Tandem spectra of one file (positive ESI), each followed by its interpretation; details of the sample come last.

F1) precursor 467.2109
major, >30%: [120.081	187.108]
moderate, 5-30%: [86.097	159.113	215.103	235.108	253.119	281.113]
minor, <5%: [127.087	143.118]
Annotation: Low-mass fragments fit 120.081 C8H10N+, 86.097 C5H12N+. Commonly read as 120.081 (phenylalanine immonium), though other structures fit. Retention 2.0 min.

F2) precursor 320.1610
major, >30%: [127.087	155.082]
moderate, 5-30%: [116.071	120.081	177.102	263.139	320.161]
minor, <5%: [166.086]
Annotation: Fragment formulas: 263.139 C14H19N2O3+, 155.082 C7H11N2O2+, 127.087 C6H11N2O+, 116.071 C5H10NO2+. Likely Gly-Pro-Phe, NCC(=O)N1CCCC1C(=O)NC(Cc1ccccc1)C(=O)O or a close isomer (C16H21N3O4, [M+H]+). Retention 2.0 min.
Structure candidates for C16H21N3O4 [M+H]+, most likely first: Gly-Pro-Phe, NCC(=O)N1CCCC1C(=O)NC(Cc1ccccc1)C(=O)O (0.74); none of these (0.26)

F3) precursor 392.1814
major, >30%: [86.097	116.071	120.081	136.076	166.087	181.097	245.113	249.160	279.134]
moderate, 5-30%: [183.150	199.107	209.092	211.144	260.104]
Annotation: Main product ions: 279.134 C14H19N2O4+, 116.071 C5H10NO2+. Tentatively Glu-Phe-Pro, NC(CCC(=O)O)C(=O)NC(Cc1ccccc1)C(=O)N1CCCC1C(=O)O or a related isomer (C19H25N3O6, [M+H]+). Retention 2.0 min.
Structure candidates for C19H25N3O6 [M+H]+, most likely first: Glu-Phe-Pro, NC(CCC(=O)O)C(=O)NC(Cc1ccccc1)C(=O)N1CCCC1C(=O)O (0.15); none of these (0.85)

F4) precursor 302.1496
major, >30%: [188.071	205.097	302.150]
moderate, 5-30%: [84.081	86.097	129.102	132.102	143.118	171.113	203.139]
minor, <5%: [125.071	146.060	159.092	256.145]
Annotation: Peaks explained: 205.097 C11H13N2O2+, 188.071 C11H10NO2+, 143.118 C7H15N2O+. Likely prolyltryptophan, O=C(O)C(Cc1c[nH]c2ccccc12)NC(=O)C1CCCN1 or a close isomer (C16H19N3O3, [M+H]+). Class: Carboxylic acids and derivatives. Retention 2.0 min.
Structure candidates for C16H19N3O3 [M+H]+, most likely first: prolyltryptophan, O=C(O)C(Cc1c[nH]c2ccccc12)NC(=O)C1CCCN1 (0.73); none of these (0.27)

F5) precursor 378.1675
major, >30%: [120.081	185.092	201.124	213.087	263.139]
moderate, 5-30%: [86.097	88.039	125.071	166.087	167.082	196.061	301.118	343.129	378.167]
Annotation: Losses from the precursor: H2O + NH3 to 343.129. Fragments: 263.139 C14H19N2O3+, 185.092 C8H13N2O3+, 120.081 C8H10N+. Tentatively Asp-Pro-Phe, NC(CC(=O)O)C(=O)N1CCCC1C(=O)NC(Cc1ccccc1)C(=O)O or a related isomer (C18H23N3O6, [M+H]+). Retention 2.0 min.
Structure candidates for C18H23N3O6 [M+H]+, most likely first: Asp-Pro-Phe, NC(CC(=O)O)C(=O)N1CCCC1C(=O)NC(Cc1ccccc1)C(=O)O (0.53); none of these (0.47)

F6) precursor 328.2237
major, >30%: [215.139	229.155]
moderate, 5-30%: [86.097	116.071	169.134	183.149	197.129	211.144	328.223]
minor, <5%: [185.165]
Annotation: Assigned ions: 229.155 C11H21N2O3+, 215.139 C10H19N2O3+, 211.144 C11H19N2O2+, 183.149 C10H19N2O+, 169.134 C9H17N2O+, 86.097 C5H12N+. Tentatively CCC(C)C(NC(=O)C1CCCN1C(=O)C(N)C(C)C)C(=O)O or a related isomer (C16H29N3O4, [M+H]+). Retention 2.1 min.
Structure candidates for C16H29N3O4 [M+H]+, most likely first: Ile-Pro-Val, CCC(C)C(N)C(=O)N1CCCC1C(=O)NC(C(=O)O)C(C)C (0.28); Leu-Pro-Val, CC(C)CC(N)C(=O)N1CCCC1C(=O)NC(C(=O)O)C(C)C (0.14); Diprotin B, CC(C)CC(NC(=O)C1CCCN1C(=O)C(N)C(C)C)C(=O)O (0.08); CCC(C)C(NC(=O)C1CCCN1C(=O)C(N)C(C)C)C(=O)O (0.06); none of these (0.44)

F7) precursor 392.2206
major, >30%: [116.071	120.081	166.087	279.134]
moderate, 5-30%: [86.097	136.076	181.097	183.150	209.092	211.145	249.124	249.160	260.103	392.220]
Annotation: Fragments: 279.134 C14H19N2O4+, 181.097 C9H13N2O2+, 166.087 C9H12NO2+, 120.081 C8H10N+, 116.071 C5H10NO2+, 86.097 C5H12N+. Tentatively Ile-Pro-Tyr, CCC(C)C(N)C(=O)N1CCCC1C(=O)NC(Cc1ccc(O)cc1)C(=O)O or a related isomer (C20H29N3O5, [M+H]+). Retention 2.1 min.

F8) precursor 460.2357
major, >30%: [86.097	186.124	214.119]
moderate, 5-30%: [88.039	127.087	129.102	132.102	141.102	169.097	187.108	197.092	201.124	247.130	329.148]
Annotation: Low-mass fragments fit 88.039 C3H6NO2+, 86.097 C5H12N+. Commonly read as 86.097 (leucine or isoleucine immonium), though other structures fit. Retention 2.1 min.

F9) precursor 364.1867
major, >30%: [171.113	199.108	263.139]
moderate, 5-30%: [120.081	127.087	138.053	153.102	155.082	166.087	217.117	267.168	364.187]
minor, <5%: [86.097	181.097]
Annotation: Likely Thr-Pro-Phe, CC(O)C(N)C(=O)N1CCCC1C(=O)NC(Cc1ccccc1)C(=O)O or a close isomer (C18H25N3O5, [M+H]+). Retention 2.1 min.
Structure candidates for C18H25N3O5 [M+H]+, most likely first: Thr-Pro-Phe, CC(O)C(N)C(=O)N1CCCC1C(=O)NC(Cc1ccccc1)C(=O)O (0.76); none of these (0.24)

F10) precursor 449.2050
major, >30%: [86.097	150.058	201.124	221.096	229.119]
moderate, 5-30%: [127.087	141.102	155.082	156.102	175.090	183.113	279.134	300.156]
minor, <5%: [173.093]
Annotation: Low-mass fragments fit 156.102 C8H14NO2+, 127.087 C6H11N2O+, 86.097 C5H12N+. Commonly read as 86.097 (leucine or isoleucine immonium), though other structures fit. Retention 2.1 min.

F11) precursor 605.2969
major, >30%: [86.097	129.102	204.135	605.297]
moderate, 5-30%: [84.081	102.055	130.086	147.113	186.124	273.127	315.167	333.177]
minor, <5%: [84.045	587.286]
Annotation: Main product ions: 204.135 C8H18N3O3+, 86.097 C5H12N+. Ion C25H45N6O9S+, likely [M+H]+ of C25H44N6O9S; structure open. Retention 2.1 min.

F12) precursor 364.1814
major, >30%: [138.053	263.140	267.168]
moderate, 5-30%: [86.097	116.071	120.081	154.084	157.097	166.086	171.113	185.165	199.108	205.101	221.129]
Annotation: Low-mass fragments fit 120.081 C8H10N+, 116.071 C5H10NO2+, 86.097 C5H12N+. Commonly read as 86.097 (leucine or isoleucine immonium), though other structures fit. Retention 2.1 min.

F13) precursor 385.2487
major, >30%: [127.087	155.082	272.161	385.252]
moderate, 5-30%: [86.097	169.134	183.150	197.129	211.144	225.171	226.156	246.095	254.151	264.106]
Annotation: Low-mass fragments fit 86.097 C5H12N+. Commonly read as 86.097 (leucine or isoleucine immonium), though other structures fit. Retention 2.1 min.

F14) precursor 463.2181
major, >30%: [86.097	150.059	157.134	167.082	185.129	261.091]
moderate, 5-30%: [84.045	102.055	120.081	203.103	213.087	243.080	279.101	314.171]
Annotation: Low-mass fragments fit 120.081 C8H10N+, 102.055 C4H8NO2+, 86.097 C5H12N+, 84.045 C4H6NO+. Commonly read as 86.097 (leucine or isoleucine immonium), though other structures fit. Retention 2.1 min.

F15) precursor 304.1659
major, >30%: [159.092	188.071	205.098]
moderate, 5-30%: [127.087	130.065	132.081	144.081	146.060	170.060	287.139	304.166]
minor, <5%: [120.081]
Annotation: Losses from the precursor: NH3 to 287.139. Main product ions: 205.098 C11H13N2O2+, 188.071 C11H10NO2+, 159.092 C10H11N2+. Tentatively Val-trp, CC(C)C(N)C(=O)NC(Cc1c[nH]c2ccccc12)C(=O)O or a related isomer (C16H21N3O3, [M+H]+). Retention 2.2 min.
Structure candidates for C16H21N3O3 [M+H]+, most likely first: Val-trp, CC(C)C(N)C(=O)NC(Cc1c[nH]c2ccccc12)C(=O)O (0.63); 2-(2-aminopentanoylamino)-3-(1H-indol-3-yl)propanoic acid, CCCC(N)C(=O)NC(Cc1c[nH]c2ccccc12)C(=O)O (0.05); NCCCCC(=O)NC(Cc1c[nH]c2ccccc12)C(=O)O (in silico) (0.03); none of these (0.29)

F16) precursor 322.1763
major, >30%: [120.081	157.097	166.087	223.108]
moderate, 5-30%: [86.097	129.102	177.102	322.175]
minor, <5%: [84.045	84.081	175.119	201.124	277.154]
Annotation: Fragment formulas: 223.108 C11H15N2O3+, 166.087 C9H12NO2+, 120.081 C8H10N+. Likely Val-Gly-Phe, CC(C)C(N)C(=O)NCC(=O)NC(Cc1ccccc1)C(=O)O or a close isomer (C16H23N3O4, [M+H]+). Retention 2.2 min.
Structure candidates for C16H23N3O4 [M+H]+, most likely first: Val-Gly-Phe, CC(C)C(N)C(=O)NCC(=O)NC(Cc1ccccc1)C(=O)O (0.74); none of these (0.26)

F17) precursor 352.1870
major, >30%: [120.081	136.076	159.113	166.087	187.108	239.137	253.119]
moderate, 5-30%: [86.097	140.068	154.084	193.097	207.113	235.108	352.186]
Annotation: Fragment formulas: 253.119 C12H17N2O4+, 166.087 C9H12NO2+, 159.113 C7H15N2O2+. Tentatively Val-Ser-Phe, CC(C)C(N)C(=O)NC(CO)C(=O)NC(Cc1ccccc1)C(=O)O or a related isomer (C17H25N3O5, [M+H]+). Class: Polypeptides. Retention 2.2 min.
Structure candidates for C17H25N3O5 [M+H]+, most likely first: Val-Ser-Phe, CC(C)C(N)C(=O)NC(CO)C(=O)NC(Cc1ccccc1)C(=O)O (0.64); Ser-Val-Phe, CC(C)C(NC(=O)C(N)CO)C(=O)NC(Cc1ccccc1)C(=O)O (0.03); none of these (0.33)

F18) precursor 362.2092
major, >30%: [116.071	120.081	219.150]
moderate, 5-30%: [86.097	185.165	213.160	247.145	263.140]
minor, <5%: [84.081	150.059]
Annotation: Fragments: 219.150 C13H19N2O+, 120.081 C8H10N+, 116.071 C5H10NO2+, 86.097 C5H12N+. Tentatively Phe-Val-Pro, CC(C)C(NC(=O)C(N)Cc1ccccc1)C(=O)N1CCCC1C(=O)O or a related isomer (C19H27N3O4, [M+H]+). Retention 2.2 min.
Structure candidates for C19H27N3O4 [M+H]+, most likely first: Phe-Val-Pro, CC(C)C(NC(=O)C(N)Cc1ccccc1)C(=O)N1CCCC1C(=O)O (0.09); Val-Phe-Pro, CC(C)C(N)C(=O)NC(Cc1ccccc1)C(=O)N1CCCC1C(=O)O (0.07); none of these (0.84)

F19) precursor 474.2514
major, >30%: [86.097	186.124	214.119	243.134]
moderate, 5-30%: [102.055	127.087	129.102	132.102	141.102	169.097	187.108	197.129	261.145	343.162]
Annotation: Low-mass fragments fit 102.055 C4H8NO2+, 86.097 C5H12N+. Commonly read as 86.097 (leucine or isoleucine immonium), though other structures fit. Retention 2.2 min.

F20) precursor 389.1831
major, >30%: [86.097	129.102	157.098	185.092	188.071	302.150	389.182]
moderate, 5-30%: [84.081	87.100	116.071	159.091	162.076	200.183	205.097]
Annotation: Assigned ions: 302.150 C16H20N3O3+, 188.071 C11H10NO2+, 157.098 C7H13N2O2+, 86.097 C5H12N+. Tentatively NC(CO)C(=O)N1CCCC1C(=O)NC(Cc1c[nH]c2ccccc12)C(=O)O or a related isomer (C19H24N4O5, [M+H]+). Retention 2.2 min.
Structure candidates for C19H24N4O5 [M+H]+, most likely first: NC(CO)C(=O)N1CCCC1C(=O)NC(Cc1c[nH]c2ccccc12)C(=O)O (0.38); none of these (0.62)

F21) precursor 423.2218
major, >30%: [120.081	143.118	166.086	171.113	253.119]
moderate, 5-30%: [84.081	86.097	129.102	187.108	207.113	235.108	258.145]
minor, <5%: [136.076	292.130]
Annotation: Low-mass fragments fit 120.081 C8H10N+, 86.097 C5H12N+, 84.081 C5H10N+. Commonly read as 120.081 (phenylalanine immonium), 86.097 (leucine or isoleucine immonium), though other structures fit. Retention 2.2 min.

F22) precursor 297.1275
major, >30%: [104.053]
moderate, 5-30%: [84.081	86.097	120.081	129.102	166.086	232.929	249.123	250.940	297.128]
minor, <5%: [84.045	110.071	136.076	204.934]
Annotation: Fragments: 120.081 C8H10N+, 104.053 C4H10NS+. Tentatively H-Met-Phe-OH, CSCCC(N)C(=O)NC(Cc1ccccc1)C(=O)O or a related isomer (C14H20N2O3S, [M+H]+). Retention 2.3 min.
Structure candidates for C14H20N2O3S [M+H]+, most likely first: H-Met-Phe-OH, CSCCC(N)C(=O)NC(Cc1ccccc1)C(=O)O (0.67); none of these (0.33)

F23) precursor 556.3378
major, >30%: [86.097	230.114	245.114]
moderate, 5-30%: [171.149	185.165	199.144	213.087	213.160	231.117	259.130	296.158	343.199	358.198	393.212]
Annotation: Ion C26H46N5O8+, likely [M+H]+ of C26H45N5O8; structure open. A better scan would help confirm this. Retention 2.3 min.

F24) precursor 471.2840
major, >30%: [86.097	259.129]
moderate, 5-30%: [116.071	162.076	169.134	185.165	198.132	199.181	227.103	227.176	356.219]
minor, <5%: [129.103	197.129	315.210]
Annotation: Fragment formulas: 259.129 C11H19N2O5+, 227.103 C10H15N2O4+, 199.181 C11H23N2O+, 86.097 C5H12N+. Best ion formula, uncertain: C22H39N4O7+. Retention 2.3 min.

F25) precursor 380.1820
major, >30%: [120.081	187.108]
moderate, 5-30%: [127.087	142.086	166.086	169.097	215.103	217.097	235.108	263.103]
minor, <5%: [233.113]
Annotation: Peaks explained: 215.103 C9H15N2O4+, 187.108 C8H15N2O3+, 166.086 C9H12NO2+, 120.081 C8H10N+. Likely Asp-Val-Phe, CC(C)C(NC(=O)C(N)CC(=O)O)C(=O)NC(Cc1ccccc1)C(=O)O or a close isomer (C18H25N3O6, [M+H]+). Retention 2.3 min.
Structure candidates for C18H25N3O6 [M+H]+, most likely first: Asp-Val-Phe, CC(C)C(NC(=O)C(N)CC(=O)O)C(=O)NC(Cc1ccccc1)C(=O)O (0.72); none of these (0.28)

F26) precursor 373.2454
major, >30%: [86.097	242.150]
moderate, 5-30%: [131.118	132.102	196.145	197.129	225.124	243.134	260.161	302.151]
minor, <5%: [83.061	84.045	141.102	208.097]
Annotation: Fragments: 242.150 C11H20N3O3+, 131.118 C6H15N2O+, 86.097 C5H12N+. Tentatively Gln-Leu-Ile, CCC(C)C(NC(=O)C(CC(C)C)NC(=O)C(N)CCC(N)=O)C(=O)O or a related isomer (C17H32N4O5, [M+H]+). Class: Carboxylic acids and derivatives. Retention 2.3 min.

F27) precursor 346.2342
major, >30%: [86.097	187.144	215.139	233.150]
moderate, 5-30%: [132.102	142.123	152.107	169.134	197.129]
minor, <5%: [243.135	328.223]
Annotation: Assigned ions: 233.150 C10H21N2O4+, 215.139 C10H19N2O3+, 187.144 C9H19N2O2+, 86.097 C5H12N+. Tentatively Thr-Leu-Ile, CCC(C)C(NC(=O)C(CC(C)C)NC(=O)C(N)C(C)O)C(=O)O or a related isomer (C16H31N3O5, [M+H]+). Retention 2.3 min.
Structure candidates for C16H31N3O5 [M+H]+, most likely first: Thr-Ile-Ile, CCC(C)C(NC(=O)C(NC(=O)C(N)C(C)O)C(C)CC)C(=O)O (0.13); Thr-Ile-Leu, CCC(C)C(NC(=O)C(N)C(C)O)C(=O)NC(CC(C)C)C(=O)O (0.07); Thr-Leu-Ile, CCC(C)C(NC(=O)C(CC(C)C)NC(=O)C(N)C(C)O)C(=O)O (0.05); none of these (0.75)

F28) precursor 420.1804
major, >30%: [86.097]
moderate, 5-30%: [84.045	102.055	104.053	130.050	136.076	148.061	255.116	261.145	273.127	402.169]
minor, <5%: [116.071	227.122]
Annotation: Fragments: 255.116 C12H19N2O2S+, 148.061 C5H10NO4+, 86.097 C5H12N+, 84.045 C4H6NO+. Ion C17H30N3O7S+, likely [M+H]+ of C17H29N3O7S; structure open. Retention 2.3 min.
Structure candidates for C17H29N3O7S [M+H]+, most likely first: CSCCC(NC=O)C(=O)NC(CC(C)C)C(=O)NC(CCC(=O)O)C(=O)O (0.49); none of these (0.51)

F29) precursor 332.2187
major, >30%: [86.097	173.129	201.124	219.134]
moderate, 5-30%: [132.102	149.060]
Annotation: Assigned ions: 219.134 C9H19N2O4+, 201.124 C9H17N2O3+, 173.129 C8H17N2O2+, 86.097 C5H12N+. Tentatively Leu-Ser-Ile, CCC(C)C(NC(=O)C(CO)NC(=O)C(N)CC(C)C)C(=O)O or a related isomer (C15H29N3O5, [M+H]+). Retention 2.4 min.
Structure candidates for C15H29N3O5 [M+H]+, most likely first: Ile-Ser-Ile, CCC(C)C(N)C(=O)NC(CO)C(=O)NC(C(=O)O)C(C)CC (0.11); Leu-Ser-Leu, CC(C)CC(N)C(=O)NC(CO)C(=O)NC(CC(C)C)C(=O)O (0.06); Ile-Ser-Leu, CCC(C)C(N)C(=O)NC(CO)C(=O)NC(CC(C)C)C(=O)O (0.04); Leu-Ser-Ile, CCC(C)C(NC(=O)C(CO)NC(=O)C(N)CC(C)C)C(=O)O (0.04); none of these (0.75)

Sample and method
Organism: Bacillus subtilis
Acquired on: Q Exactive
Dataset: Bacillus-Fungus interaction IV
Tags: metabolomics, microbial ecology, chemical ecology
Repository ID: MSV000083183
